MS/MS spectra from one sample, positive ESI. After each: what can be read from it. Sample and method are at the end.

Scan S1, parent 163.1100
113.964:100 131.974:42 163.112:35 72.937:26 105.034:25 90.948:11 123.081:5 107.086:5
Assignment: Tentative composition C11H15O+. Much of the strong signal is not assigned to this ion. It comes off at 422 s.

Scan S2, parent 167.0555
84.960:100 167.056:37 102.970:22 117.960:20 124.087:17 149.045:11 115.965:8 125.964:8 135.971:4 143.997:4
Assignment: Mass differences fit H2O to 149.045. No confident formula. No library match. It comes off at 449 s.

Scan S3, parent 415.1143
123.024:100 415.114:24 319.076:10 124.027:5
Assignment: C26H17F2O3+; most likely C26H16F2O3 as [M+H]+. No structure assigned. (p = 0.84). It comes off at 435 s.
Peak formulas, by exact mass: 123.024 C7H4FO+; 415.114 C26H17F2O3+ precursor
Chance of each structure for C26H16F2O3 [M+H]+: 0.46 O=C(c1ccc(F)cc1)c1ccc(Oc2ccc(C(=O)c3ccc(F)cc3)cc2)cc1; 0.07 O=C(c1ccc(Oc2ccc(C(=O)c3ccccc3F)cc2)cc1)c1ccccc1F; 0.06 O=C(c1ccc(Oc2ccc(C(=O)c3cccc(F)c3)cc2)cc1)c1cccc(F)c1; 0.41 something else

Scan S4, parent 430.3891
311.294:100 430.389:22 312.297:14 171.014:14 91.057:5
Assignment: [M]+ of C25H52NO4; a weak lead is bis(2-hydroxyethyl)-methyl-(2-octadecanoyloxyethyl)azanium, CCCCCCCCCCCCCCCCCC(=O)OCC[N+](C)(CCO)CCO or something close to it. (p = 0.59). It comes off at 457 s.
Peak formulas, by exact mass: 311.294 C20H39O2+ (C5H13NO2 lost); 430.389 C25H52NO4+ precursor
Chance of each structure: 0.59 bis(2-hydroxyethyl)-methyl-(2-octadecanoyloxyethyl)azanium, CCCCCCCCCCCCCCCCCC(=O)OCC[N+](C)(CCO)CCO as [M]+; 0.04 2-(2-prop-2-enoxyethoxy)ethyl octadecanoate, C=CCOCCOCCOC(=O)CCCCCCCCCCCCCCCCC as [M+NH4]+; 0.03 2-[2-[2-(methylamino)ethoxy]ethoxy]ethyl octadecanoate, CCCCCCCCCCCCCCCCCC(=O)OCCOCCOCCNC as [M+H]+; 0.34 something else

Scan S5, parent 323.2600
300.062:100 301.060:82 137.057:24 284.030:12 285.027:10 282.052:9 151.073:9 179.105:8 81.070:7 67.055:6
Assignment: Fragments with one fitting formula: 81.070 C6H9+, 67.055 C5H7+. No confident formula. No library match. It comes off at 437 s.

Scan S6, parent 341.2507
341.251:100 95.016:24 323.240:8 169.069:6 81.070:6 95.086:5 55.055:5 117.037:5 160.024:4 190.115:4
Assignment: Tentative composition C20H37O2S+. (p = 0.65). It comes off at 472 s.
Peak formulas, by exact mass: 55.055 C4H7+; 81.070 C6H9+; 95.016 C2H7O2S+; 95.086 C7H11+; 117.037 C5H9OS+; 169.069 C9H13OS+ (C11H24O lost); 323.240 C20H35OS+ (H2O lost); 341.251 C20H37O2S+ precursor
Chance of each structure for C20H36O2S [M+H]+: 0.19 CCCCCCC(CCCCC)c1ccc(S(C)(C)(=O)O)cc1; 0.04 methyl 4-[(1E,3Z)-pentadeca-1,3-dienyl]sulfanylbutanoate, CCCCCCCCCCCC=CC=CSCCCC(=O)OC; 0.77 something else

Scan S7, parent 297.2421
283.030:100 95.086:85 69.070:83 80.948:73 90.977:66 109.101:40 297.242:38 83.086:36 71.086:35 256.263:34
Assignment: The ion is C18H33O3+. (p = 0.98). It comes off at 474 s.
Peak formulas, by exact mass: 69.070 C5H9+; 71.086 C5H11+; 83.086 C6H11+; 95.086 C7H11+; 109.101 C8H13+ (C10H20O3 lost); 297.242 C18H33O3+ precursor

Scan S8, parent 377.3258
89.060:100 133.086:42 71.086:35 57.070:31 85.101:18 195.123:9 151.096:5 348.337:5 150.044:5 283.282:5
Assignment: [M+H]+ of C21H44O5; a weak lead is 2-[2-[2-(2-tridecoxyethoxy)ethoxy]ethoxy]ethanol, CCCCCCCCCCCCCOCCOCCOCCOCCO or something close to it. Class: Organooxygen compounds. (p = 0.57). It comes off at 456 s.
Peak formulas, by exact mass: 57.070 C4H9+; 71.086 C5H11+; 85.101 C6H13+; 151.096 C6H15O4+; 195.123 C8H19O5+ (C13H26 lost)
Chance of each structure for C21H44O5 [M+H]+: 0.57 2-[2-[2-(2-tridecoxyethoxy)ethoxy]ethoxy]ethanol, CCCCCCCCCCCCCOCCOCCOCCOCCO; 0.43 something else

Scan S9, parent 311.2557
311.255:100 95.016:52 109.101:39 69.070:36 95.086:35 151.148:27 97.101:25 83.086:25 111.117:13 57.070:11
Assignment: Fragments with one fitting formula: 111.117 C8H15+, 109.101 C8H13+, 97.101 C7H13+, 95.086 C7H11+, 83.086 C6H11+, 69.070 C5H9+, 57.070 C4H9+. No confident formula. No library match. It comes off at 460 s.

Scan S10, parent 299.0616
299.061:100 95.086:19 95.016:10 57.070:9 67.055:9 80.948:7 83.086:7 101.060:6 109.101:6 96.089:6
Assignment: Fragments with one fitting formula: 95.086 C7H11+, 83.086 C6H11+, 67.055 C5H7+, 57.070 C4H9+. Formula candidates: C12H16N2O3PS+, score 0.30; C13H16ClN2O2S+, score 0.11. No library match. It comes off at 426 s.

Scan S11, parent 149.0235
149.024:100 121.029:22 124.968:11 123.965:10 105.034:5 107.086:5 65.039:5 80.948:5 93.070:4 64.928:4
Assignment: The ion is C8H5O3+. It comes off at 464 s.

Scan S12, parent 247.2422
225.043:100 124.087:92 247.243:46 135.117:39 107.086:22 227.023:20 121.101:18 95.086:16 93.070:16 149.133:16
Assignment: The ion is C18H31+. Much of the strong signal is not assigned to this ion. It comes off at 472 s.

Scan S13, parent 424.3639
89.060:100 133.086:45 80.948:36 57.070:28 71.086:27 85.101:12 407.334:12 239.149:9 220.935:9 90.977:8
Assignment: [M+NH4]+ of C22H46O6; a weak lead is Laureth-5, CCCCCCCCCCCCOCCOCCOCCOCCOCCO or something close to it. Class: Organooxygen compounds. (p = 0.67). It comes off at 429 s.
Peak formulas, by exact mass: 57.070 C4H9+; 71.086 C5H11+; 85.101 C6H13+; 239.149 C10H23O6+ (C12H27N lost)
Chance of each structure for C22H46O6 [M+NH4]+: 0.67 Laureth-5, CCCCCCCCCCCCOCCOCCOCCOCCOCCO; 0.07 CCCCCC(C)CCCCCOCCOCCOCCOCCOCCO; 0.06 CCCCCCCCC(C)CCOCCOCCOCCOCCOCCO; 0.03 CCCCCCC(C)CCCCOCCOCCOCCOCCOCCO; 0.17 something else

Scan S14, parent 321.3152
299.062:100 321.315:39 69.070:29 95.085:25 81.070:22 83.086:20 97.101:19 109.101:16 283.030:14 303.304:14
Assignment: Reads as siloxane background ion. (p = 0.95). It comes off at 465 s.

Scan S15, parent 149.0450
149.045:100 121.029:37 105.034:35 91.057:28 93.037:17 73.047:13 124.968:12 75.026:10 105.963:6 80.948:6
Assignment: No confident formula. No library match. It comes off at 451 s.

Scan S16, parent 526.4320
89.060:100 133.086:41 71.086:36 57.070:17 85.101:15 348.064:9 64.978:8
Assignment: [M+NH4]+ of C27H56O8; a weak lead is CCCCCCCCCCCCCOCCOCCOCCOCCOCCOCCOCCO or something close to it. Class: Organooxygen compounds. (p = 0.69). It comes off at 451 s.
Peak formulas, by exact mass: 57.070 C4H9+; 71.086 C5H11+; 85.101 C6H13+
Chance of each structure for C27H56O8 [M+NH4]+: 0.69 CCCCCCCCCCCCCOCCOCCOCCOCCOCCOCCOCCO; 0.04 CC(C)CCCCCCCCCCOCCOCCOCCOCCOCCOCCOCCO; 0.27 something else

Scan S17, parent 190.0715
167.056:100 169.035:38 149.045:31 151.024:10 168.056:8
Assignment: Reads as siloxane background ion. (p = 0.95). It comes off at 452 s.

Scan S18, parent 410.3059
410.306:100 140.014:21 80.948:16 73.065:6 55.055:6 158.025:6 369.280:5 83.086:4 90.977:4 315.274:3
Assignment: Fragments with one fitting formula: 83.086 C6H11+, 73.065 C4H9O+, 55.055 C4H7+. No confident formula. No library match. It comes off at 453 s.

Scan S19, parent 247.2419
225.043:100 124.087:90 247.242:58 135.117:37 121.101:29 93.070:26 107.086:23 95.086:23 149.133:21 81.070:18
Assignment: The ion is C18H31+. It comes off at 425 s.

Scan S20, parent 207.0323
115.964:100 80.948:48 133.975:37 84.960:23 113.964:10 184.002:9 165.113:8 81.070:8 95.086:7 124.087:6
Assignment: Reads as inorganic or metal-containing ion. (p = 0.65). It comes off at 453 s.

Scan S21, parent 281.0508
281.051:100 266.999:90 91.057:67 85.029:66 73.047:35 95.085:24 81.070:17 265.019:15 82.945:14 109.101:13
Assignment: Fragments with one fitting formula: 85.029 C4H5O2+. No confident formula. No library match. It comes off at 453 s.

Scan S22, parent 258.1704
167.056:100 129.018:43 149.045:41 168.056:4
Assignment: Reads as siloxane background ion. (p = 0.95). It comes off at 442 s.

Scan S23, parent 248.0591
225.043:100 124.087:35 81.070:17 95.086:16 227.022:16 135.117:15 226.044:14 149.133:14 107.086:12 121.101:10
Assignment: Reads as siloxane background ion. A better scan would help confirm this. (p = 0.93). It comes off at 438 s.

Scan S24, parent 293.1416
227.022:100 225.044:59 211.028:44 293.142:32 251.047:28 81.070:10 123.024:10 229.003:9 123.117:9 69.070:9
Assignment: Fragments with one fitting formula: 123.117 C9H15+, 81.070 C6H9+, 69.070 C5H9+. No confident formula. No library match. It comes off at 456 s.

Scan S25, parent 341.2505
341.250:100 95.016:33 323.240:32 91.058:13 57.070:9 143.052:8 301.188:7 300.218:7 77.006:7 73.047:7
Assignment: Tentative composition C20H37O2S+. (p = 0.72). It comes off at 450 s.
Peak formulas, by exact mass: 57.070 C4H9+; 77.006 C2H5OS+; 91.058 C4H11S+; 95.016 C2H7O2S+; 143.052 C7H11OS+ (C13H26O lost); 323.240 C20H35OS+ (H2O lost); 341.250 C20H37O2S+ precursor

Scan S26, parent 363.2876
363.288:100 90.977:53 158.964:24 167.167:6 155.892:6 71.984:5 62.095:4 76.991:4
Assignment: Tentative composition C21H40NaO3+. This ion alone may not settle the call. It comes off at 445 s.

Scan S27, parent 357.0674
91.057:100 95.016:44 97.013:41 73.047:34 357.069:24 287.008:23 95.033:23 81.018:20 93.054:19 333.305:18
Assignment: Fragments with one fitting formula: 93.054 C3H9O3+. Formula candidates: C14H18N2O5PS+, score 0.29. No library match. It comes off at 448 s.

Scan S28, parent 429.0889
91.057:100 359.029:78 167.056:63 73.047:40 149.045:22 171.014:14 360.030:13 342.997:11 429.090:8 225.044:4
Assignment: Reads as siloxane background ion. (p = 0.95). It comes off at 450 s.

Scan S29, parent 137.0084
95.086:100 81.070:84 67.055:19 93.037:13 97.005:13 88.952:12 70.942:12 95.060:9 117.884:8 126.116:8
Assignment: No confident formula. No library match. It comes off at 446 s.

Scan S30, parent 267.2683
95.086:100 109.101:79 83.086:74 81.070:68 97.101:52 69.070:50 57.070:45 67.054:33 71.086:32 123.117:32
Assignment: The ion is C18H35O+. (p = 1.00). It comes off at 446 s.
Peak formulas, by exact mass: 57.070 C4H9+; 67.054 C5H7+; 69.070 C5H9+ (C13H26O lost); 71.086 C5H11+ (C13H24O lost); 81.070 C6H9+ (C12H26O lost); 83.086 C6H11+ (C12H24O lost); 95.086 C7H11+ (C11H24O lost); 97.101 C7H13+ (C11H22O lost); 109.101 C8H13+ (C10H22O lost); 123.117 C9H15+ (C9H20O lost)

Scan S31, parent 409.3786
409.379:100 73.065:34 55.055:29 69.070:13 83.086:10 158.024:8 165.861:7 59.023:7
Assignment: Formula candidates: C25H49N2O2+, score 0.86. Assuming C25H49N2O2+: main product ions: 83.086 C6H11+, 73.065 C4H9O+, 69.070 C5H9+, 55.055 C4H7+. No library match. It comes off at 439 s.

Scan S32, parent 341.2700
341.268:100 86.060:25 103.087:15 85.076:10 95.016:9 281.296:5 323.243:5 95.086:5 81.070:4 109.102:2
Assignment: Fragments with one fitting formula: 109.102 C8H13+, 103.087 C4H11N2O+, 95.086 C7H11+, 86.060 C4H8NO+, 85.076 C4H9N2+, 81.070 C6H9+. No confident formula. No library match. It comes off at 431 s.

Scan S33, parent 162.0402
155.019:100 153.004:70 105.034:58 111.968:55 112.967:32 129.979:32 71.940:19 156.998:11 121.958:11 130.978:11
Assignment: No confident formula. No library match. It comes off at 444 s.

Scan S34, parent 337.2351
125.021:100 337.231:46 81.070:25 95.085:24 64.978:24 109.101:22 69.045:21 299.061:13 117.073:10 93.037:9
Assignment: Tentative composition C18H34NaO4+. The call may need more than this one scan. (p = 0.57). It comes off at 442 s.
Peak formulas, by exact mass: 81.070 C6H9+; 95.085 C7H11+; 109.101 C8H13+; 125.021 C4H6NaO3+

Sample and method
Sample origin: Rattus
Instrument: Q Exactive
Preparation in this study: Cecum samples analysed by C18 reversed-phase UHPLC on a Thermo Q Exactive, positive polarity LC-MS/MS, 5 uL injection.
Run details: method: C18 reversed-phase UHPLC, Q Exactive, positive mode; run type: standard; material: standard mix
Project: SEED - Rat Cecum
Tags: SEED, CMI, rat, cecum
